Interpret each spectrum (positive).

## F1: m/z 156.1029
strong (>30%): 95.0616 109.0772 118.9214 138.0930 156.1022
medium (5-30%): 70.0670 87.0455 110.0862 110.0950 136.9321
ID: Neutral losses: H2O to 138.0930. Fragment formulas: 138.0930 C8H12NO+, 87.0455 C4H7O2+, 70.0670 C4H8N+. C8H14NO2+; most likely C8H13NO2 as [M+H]+. No structure assigned. RT 0.3 min.

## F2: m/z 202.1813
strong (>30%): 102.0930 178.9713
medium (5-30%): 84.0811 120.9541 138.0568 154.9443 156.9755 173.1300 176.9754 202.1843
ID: Fragment formulas: 102.0930 C5H12NO+, 84.0811 C5H10N+. C11H24NO2+; most likely C11H23NO2 as [M+H]+. No structure assigned. Some main peaks are unassigned, so the spectrum may be mixed. RT 0.3 min.

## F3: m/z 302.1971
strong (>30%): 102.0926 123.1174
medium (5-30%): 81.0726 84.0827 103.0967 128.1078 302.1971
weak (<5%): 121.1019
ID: Main product ions: 128.1078 C7H14NO+, 123.1174 C9H15+, 102.0926 C5H12NO+. [M+H]+ of C15H27NO5; best candidate, uncertain: CC1(C)CC(OC(=O)CCC(=O)O)CC(C)(C)N1CCO. Confidence 0.66. RT 1.1 min.
Ranked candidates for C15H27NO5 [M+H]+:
  CC1(C)CC(OC(=O)CCC(=O)O)CC(C)(C)N1CCO, p=66%
  CC1(C)CC(O)CC(C)(C)N1CCOC(=O)CCC(=O)O, p=5%
  CCON1C(C)(C)CC(OC(=O)CCC(=O)O)CC1(C)C, p=4%
  CC(O)N1C(C)(C)CC(OC(=O)CCC(=O)O)CC1(C)C, p=3%
  other, p=22%

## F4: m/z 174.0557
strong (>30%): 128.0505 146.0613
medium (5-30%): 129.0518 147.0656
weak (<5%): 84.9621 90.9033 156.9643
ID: Neutral losses: CO to 146.0613, CH2O2 to 128.0505. Assigned ions: 146.0613 C9H8NO+, 128.0505 C9H6N+. [M+H]+ of C10H7NO2; best candidate, uncertain: 2-quinolinecarboxylic acid, O=C(O)c1ccc2ccccc2n1. Confidence 0.64. RT 1.4 min.
Ranked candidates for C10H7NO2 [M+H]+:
  2-quinolinecarboxylic acid, O=C(O)c1ccc2ccccc2n1, p=64%
  other, p=36%

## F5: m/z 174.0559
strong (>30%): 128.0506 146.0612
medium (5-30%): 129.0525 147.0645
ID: Neutral losses: CO to 146.0612, CH2O2 to 128.0506. Main product ions: 146.0612 C9H8NO+, 128.0506 C9H6N+. [M+H]+ of C10H7NO2; best candidate, uncertain: 2-quinolinecarboxylic acid, O=C(O)c1ccc2ccccc2n1. Confidence 0.64. RT 1.4 min.
Ranked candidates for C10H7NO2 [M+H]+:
  2-quinolinecarboxylic acid, O=C(O)c1ccc2ccccc2n1, p=64%
  other, p=36%

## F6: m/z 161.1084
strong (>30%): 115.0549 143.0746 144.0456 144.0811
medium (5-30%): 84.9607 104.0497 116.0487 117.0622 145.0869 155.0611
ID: Fragments: 144.0811 C10H10N+, 115.0549 C9H7+, 104.0497 C7H6N+. Likely Tryptamine, NCCc1c[nH]c2ccccc12 (C10H12N2, [M+H]+). Class: Indoles and derivatives. Confidence 0.78. RT 1.5 min.
Ranked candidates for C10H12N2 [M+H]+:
  Tryptamine, NCCc1c[nH]c2ccccc12, p=78%
  other, p=22%

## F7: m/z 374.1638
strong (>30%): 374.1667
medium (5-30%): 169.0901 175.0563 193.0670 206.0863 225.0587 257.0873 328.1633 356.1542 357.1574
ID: Neutral losses: H2O to 356.1542. Ion formula probably C17H28NO6S+. This scan alone may not settle the call. Confidence 0.78. RT 2.4 min.

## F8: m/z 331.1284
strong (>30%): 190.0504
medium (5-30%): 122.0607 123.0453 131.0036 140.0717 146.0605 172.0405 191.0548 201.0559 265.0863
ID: Main product ions: 201.0559 C12H9O3+, 190.0504 C10H8NO3+, 172.0405 C10H6NO2+, 146.0605 C9H8NO+, 140.0717 C7H10NO2+, 122.0607 C7H8NO+. C17H19N2O5+; most likely C17H18N2O5 as [M+H]+. No structure assigned. Confidence 0.75. RT 2.7 min.
Ranked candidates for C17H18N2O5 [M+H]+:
  CCOC(=O)C1=C(N)Oc2ccccc2C1C(C#N)C(=O)OCC, p=52%
  other, p=48%

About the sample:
Organism: Ceratotherium simum simum
Instrument: maXis
Study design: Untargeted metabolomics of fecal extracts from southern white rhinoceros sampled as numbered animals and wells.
Run details: material: feces; extract: methanol; method: C18 RP-UHPLC, positive mode, Bruker maXis Impact
Study: SD Zoo - TheWilds - Maxis
MassIVE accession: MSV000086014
